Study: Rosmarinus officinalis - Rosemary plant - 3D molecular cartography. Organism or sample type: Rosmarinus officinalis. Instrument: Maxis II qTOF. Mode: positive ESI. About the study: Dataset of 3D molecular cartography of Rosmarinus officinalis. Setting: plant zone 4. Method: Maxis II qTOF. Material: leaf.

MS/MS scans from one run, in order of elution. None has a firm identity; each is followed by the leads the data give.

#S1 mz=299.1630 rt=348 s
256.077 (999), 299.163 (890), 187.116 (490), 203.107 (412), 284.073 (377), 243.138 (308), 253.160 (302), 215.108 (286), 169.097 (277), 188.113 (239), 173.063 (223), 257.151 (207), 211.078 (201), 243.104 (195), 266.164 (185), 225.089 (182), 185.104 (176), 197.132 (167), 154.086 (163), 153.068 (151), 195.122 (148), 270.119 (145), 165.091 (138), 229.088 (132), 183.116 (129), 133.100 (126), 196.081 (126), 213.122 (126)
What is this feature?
Losses from the precursor: C2H2O to 257.151. Ion formula probably C19H23O3+.

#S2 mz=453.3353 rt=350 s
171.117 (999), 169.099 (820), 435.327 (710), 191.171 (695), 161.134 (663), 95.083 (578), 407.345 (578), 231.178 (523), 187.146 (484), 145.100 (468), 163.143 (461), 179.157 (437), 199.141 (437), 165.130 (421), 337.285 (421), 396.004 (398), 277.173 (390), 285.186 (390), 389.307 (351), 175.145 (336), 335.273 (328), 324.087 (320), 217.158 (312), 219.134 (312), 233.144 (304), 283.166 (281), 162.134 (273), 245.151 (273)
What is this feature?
Small ions: 171.117 C13H15+, 163.143 C7H19N2O2+. No confident formula. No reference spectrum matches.

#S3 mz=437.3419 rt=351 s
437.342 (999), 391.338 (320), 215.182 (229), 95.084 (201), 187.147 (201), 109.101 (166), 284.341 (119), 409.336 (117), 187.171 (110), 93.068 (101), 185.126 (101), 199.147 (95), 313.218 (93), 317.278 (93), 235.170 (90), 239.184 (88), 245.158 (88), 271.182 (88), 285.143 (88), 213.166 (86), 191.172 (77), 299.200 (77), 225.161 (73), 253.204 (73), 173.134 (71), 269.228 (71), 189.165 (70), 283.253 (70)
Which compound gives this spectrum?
Losses from the precursor: CH2O2 to 391.338. Ion formula probably C30H45O2+.

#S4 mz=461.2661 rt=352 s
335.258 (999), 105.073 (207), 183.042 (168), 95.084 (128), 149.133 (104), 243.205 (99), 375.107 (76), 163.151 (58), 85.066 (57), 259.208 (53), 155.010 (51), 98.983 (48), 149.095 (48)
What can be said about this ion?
Likely formula C23H41O7P ([M+H]+, ion C23H42O7P+). Likely class: Glycerophospholipids. Estimated probability 0.72.
Ranked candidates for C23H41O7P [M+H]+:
- CCC=CCC=CCC=CCCCCCCCC(=O)OCC(O)COP(=O)(O)OCC: 0.39
- CCCCCC=CCC=CCC=CCCCCC(=O)OCC(O)COP(=O)(O)OCC: 0.17
- other: 0.44

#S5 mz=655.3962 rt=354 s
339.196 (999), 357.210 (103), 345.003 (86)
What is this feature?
Ion formula probably C40H56NaO6+. Estimated probability 0.59.

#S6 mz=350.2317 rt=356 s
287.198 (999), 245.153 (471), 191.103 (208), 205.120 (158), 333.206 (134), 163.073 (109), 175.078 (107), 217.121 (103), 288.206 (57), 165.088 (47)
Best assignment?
Losses from the precursor: NH3 to 333.206. Likely Carnosic acid, CC(C)c1cc2c(c(O)c1O)C1(C(=O)O)CCCC(C)(C)C1CC2 (C20H28O4, [M+NH4]+). Likely class: Prenol lipids. Estimated probability 0.72.
Ranked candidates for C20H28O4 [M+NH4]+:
- Carnosic acid, CC(C)c1cc2c(c(O)c1O)C1(C(=O)O)CCCC(C)(C)C1CC2: 0.72
- CC(C)c1cc(O)c2c(c1O)CCC1C(C)(C)CCCC21C(=O)O: 0.07
- CC(C)c1cc2c(c(O)c1O)C1(OC=O)CCCC(C)(C)C1CC2: 0.05
- other: 0.16

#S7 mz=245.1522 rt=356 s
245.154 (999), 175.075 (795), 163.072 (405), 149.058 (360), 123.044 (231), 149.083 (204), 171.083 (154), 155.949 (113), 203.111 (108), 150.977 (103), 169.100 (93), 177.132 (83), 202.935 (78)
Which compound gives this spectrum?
Ion formula probably C16H21O2+. This scan alone may not settle the call.

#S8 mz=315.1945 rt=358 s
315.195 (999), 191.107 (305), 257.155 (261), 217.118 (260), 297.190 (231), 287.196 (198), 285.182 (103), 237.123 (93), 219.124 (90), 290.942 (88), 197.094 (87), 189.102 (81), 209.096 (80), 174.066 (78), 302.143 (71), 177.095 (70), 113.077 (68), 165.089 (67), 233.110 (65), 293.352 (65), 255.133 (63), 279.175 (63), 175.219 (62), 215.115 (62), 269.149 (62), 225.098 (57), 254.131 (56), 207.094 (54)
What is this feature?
Ion formula probably C20H27O3+.

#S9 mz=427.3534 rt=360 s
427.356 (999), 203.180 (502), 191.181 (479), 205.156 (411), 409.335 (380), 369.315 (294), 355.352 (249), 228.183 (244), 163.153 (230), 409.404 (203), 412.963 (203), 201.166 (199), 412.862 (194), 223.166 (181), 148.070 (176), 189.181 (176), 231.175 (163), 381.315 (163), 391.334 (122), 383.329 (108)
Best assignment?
Losses from the precursor: 2 H2O to 391.334. Ion formula probably C29H47O2+. Possibly formed in the source. Some main peaks are unassigned, so the spectrum may be mixed.

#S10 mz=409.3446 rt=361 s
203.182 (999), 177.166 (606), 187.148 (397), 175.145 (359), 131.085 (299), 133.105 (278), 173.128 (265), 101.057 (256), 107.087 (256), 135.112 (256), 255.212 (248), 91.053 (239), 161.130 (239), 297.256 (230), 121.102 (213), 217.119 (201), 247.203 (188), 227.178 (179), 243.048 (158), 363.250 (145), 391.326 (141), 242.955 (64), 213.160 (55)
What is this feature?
Small ions: 131.085 C10H11+, 121.102 C9H13+. No confident formula. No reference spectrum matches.

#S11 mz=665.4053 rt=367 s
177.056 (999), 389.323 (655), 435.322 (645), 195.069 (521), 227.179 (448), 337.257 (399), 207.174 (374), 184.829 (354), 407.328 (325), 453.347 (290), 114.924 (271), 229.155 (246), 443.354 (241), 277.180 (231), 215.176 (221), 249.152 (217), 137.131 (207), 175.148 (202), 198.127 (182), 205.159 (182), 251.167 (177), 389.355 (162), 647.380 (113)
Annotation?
Ion formula probably C40H57O8+. Estimated probability 0.75.
Ranked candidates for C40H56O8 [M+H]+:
- 3-O-trans-Feruloyleuscaphic acid, COc1cc(C=CC(=O)OC2C(O)CC3(C)C(CCC4(C)C3CC=C3C5C(C(=O)O)(CCC(C)C5(C)O)CCC34C)C2(C)C)ccc1O: 0.10
- COc1cc(C=CC(=O)OC2C(O)CC3(C)C(CCC4(C)C3CC=C3C5C(C)C(C)CCC5(C(=O)O)CCC34C)C2(C)CO)ccc1O: 0.03
- other: 0.87

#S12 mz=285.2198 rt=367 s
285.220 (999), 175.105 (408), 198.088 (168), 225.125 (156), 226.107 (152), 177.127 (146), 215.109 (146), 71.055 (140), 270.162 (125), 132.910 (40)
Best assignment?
Ion formula probably C20H29O+. This scan alone may not settle the call.

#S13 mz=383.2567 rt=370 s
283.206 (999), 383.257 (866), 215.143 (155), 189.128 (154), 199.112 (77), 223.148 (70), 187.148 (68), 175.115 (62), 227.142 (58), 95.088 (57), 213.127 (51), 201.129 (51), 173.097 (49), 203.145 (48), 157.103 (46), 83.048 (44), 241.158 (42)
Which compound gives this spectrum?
Ion formula probably C25H35O3+. Estimated probability 0.82.

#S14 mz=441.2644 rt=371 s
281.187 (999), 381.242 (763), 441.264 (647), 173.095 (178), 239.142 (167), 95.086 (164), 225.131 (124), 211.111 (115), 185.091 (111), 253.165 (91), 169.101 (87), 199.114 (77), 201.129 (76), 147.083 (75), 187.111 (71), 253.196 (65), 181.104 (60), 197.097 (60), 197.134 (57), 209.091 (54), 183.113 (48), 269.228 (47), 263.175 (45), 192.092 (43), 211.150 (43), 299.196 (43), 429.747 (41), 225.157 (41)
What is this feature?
Losses from the precursor: C2H4O2 to 381.242. Ion formula probably C27H37O5+. This scan alone may not settle the call. Estimated probability 0.81.

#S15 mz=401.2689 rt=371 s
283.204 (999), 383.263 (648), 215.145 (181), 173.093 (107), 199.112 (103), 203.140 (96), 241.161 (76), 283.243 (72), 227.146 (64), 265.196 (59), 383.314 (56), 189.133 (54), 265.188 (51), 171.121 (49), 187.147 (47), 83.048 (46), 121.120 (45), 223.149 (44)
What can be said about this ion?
Ion formula probably C25H37O4+. This scan alone may not settle the call. Estimated probability 0.88.

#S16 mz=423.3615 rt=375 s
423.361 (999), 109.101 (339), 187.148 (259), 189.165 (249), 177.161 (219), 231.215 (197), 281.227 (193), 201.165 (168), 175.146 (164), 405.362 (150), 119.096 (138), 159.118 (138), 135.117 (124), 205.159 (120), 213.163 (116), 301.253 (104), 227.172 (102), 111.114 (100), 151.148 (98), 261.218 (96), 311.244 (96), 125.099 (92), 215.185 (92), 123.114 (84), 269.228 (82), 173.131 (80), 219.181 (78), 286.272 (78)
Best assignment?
Ion formula probably C30H47O+.

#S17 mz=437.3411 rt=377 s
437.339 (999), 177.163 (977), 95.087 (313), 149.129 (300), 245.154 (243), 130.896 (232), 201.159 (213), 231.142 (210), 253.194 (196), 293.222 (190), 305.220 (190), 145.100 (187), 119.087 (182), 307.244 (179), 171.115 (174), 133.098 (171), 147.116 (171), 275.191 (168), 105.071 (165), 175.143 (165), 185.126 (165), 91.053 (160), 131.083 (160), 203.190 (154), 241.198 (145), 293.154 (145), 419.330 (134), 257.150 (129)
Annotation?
Losses from the precursor: H2O to 419.330. Ion formula probably C30H45O2+.

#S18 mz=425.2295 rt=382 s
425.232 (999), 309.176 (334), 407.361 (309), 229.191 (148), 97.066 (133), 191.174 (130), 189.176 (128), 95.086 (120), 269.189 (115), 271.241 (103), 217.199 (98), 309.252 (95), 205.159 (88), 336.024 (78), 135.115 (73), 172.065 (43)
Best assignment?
Ion formula probably C24H34NaO5+.

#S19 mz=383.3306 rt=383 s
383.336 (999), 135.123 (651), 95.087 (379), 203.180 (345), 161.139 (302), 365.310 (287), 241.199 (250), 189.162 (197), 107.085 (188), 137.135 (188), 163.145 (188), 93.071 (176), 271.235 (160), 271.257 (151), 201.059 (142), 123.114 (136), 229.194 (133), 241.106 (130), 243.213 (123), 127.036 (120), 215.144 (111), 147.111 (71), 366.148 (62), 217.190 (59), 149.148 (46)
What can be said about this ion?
Small ions: 161.139 C6H17N4O+, 107.085 C8H11+. No confident formula. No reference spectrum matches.
